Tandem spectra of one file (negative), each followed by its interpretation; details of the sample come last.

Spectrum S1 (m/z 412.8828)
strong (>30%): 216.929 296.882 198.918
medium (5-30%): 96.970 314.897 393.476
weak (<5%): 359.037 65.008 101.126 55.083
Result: Likely inorganic or metal-containing ion.

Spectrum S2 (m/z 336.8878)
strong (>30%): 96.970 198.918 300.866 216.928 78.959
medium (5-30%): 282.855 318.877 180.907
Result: Likely inorganic or metal-containing ion.

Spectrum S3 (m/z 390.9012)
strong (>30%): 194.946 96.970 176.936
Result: Likely inorganic or metal-containing ion.

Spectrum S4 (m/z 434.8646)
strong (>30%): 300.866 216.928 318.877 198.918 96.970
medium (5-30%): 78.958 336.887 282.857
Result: Likely inorganic or metal-containing ion.

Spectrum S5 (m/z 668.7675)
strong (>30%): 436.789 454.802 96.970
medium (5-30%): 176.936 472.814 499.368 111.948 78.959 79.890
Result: Likely inorganic or metal-containing ion.

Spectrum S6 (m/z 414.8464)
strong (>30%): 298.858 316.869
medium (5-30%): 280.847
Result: Likely inorganic or metal-containing ion.

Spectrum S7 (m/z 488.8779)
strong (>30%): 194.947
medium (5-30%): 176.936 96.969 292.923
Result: Likely inorganic or metal-containing ion.

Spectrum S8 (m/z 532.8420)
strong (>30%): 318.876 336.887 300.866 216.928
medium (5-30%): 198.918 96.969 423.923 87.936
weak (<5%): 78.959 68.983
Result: Likely inorganic or metal-containing ion.

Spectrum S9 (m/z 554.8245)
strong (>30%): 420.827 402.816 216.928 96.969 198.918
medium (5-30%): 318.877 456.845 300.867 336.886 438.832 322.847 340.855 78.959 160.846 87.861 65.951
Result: Likely inorganic or metal-containing ion.

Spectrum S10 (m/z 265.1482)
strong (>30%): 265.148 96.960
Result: C12H25O4S-; most likely C12H26O4S as [M-H]-. No structure assigned. Likely class: Organic sulfuric acids and derivatives. A better scan would help confirm this.
Annotated peaks: 265.148 C12H25O4S- (precursor); 96.960 HO4S- (loss of C12H24)
Possible structures for C12H26O4S [M-H]- (probability): 0.26 Dodecyl sulfate, CCCCCCCCCCCCOS(=O)(=O)O; 0.03 dodecan-5-yl hydrogen sulfate, CCCCCCCC(CCCC)OS(=O)(=O)O; 0.03 dodecan-4-yl hydrogen sulfate, CCCCCCCCC(CCC)OS(=O)(=O)O; 0.68 something else

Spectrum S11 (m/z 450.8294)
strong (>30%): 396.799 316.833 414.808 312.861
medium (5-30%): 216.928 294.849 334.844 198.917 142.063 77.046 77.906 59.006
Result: Likely inorganic or metal-containing ion.

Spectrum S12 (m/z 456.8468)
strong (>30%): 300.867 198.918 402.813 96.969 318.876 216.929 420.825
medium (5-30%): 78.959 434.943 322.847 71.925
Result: Likely inorganic or metal-containing ion.

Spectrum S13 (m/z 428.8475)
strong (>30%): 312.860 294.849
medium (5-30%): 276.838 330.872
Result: Likely inorganic or metal-containing ion.

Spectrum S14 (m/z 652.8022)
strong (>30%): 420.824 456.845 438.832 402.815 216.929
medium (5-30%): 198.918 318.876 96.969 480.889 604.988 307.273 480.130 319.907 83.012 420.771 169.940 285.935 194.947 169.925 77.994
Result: Likely inorganic or metal-containing ion.

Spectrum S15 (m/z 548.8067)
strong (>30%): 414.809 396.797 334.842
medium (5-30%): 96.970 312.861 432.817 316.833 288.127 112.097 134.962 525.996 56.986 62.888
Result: Likely inorganic or metal-containing ion.

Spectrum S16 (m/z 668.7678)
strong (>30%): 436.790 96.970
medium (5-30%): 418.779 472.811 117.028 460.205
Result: Likely inorganic or metal-containing ion. A better scan would help confirm this.

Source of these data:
Organism: Homo sapiens
MS platform: Thermo Q Exactive Orbitrap
Strain: LNCaP AI
Extract: butanol-methanol (1:1)
Material: LNCaP AI cells
Method: negative polarity, reversed-phase C18
Sample: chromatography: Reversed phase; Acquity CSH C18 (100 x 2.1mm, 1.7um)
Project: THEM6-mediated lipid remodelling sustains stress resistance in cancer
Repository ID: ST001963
